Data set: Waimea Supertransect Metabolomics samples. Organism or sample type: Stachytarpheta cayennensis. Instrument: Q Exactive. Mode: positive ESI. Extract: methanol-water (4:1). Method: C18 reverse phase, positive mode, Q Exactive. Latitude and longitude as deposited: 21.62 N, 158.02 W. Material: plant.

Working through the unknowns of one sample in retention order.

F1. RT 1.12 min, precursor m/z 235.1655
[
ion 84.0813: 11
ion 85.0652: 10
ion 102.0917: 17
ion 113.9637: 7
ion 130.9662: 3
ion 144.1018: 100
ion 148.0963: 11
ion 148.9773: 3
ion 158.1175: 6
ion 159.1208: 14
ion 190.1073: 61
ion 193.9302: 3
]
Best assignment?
Likely formula C10H19NO4 ([M+NH4]+, ion C10H23N2O4+).
Fragment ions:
- 84.0813 C5H10N+
- 85.0652 C5H9O+
- 102.0917 C5H12NO+
- 144.1018 C7H14NO2+ (loss of C3H9NO2)
- 148.0963 C6H14NO3+ (loss of C4H9NO)
- 158.1175 C8H16NO2+ (loss of C2H7NO2)
- 190.1073 C8H16NO4+ (loss of C2H7N)

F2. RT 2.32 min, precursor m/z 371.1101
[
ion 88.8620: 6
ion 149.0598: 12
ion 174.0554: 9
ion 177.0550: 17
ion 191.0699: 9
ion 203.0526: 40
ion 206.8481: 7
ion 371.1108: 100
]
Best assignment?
Ion formula C15H24KO8+; adduct and structure open. Another ion of the same compound would help confirm this.

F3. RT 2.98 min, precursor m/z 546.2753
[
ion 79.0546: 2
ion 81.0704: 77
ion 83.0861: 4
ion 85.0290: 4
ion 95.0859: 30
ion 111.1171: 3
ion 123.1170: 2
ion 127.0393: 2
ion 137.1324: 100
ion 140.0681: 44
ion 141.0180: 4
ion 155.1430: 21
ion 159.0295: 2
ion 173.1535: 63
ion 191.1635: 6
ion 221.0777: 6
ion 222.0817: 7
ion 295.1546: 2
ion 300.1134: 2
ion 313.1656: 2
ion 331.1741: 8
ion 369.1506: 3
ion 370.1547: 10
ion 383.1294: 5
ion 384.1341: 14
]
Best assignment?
Likely formula C22H40O14 ([M+NH4]+, ion C22H44NO14+).
Fragment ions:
- 81.0704 C6H9+
- 85.0290 C4H5O2+
- 95.0859 C7H11+
- 137.1324 C10H17+
- 155.1430 C10H19O+
- 173.1535 C10H21O2+
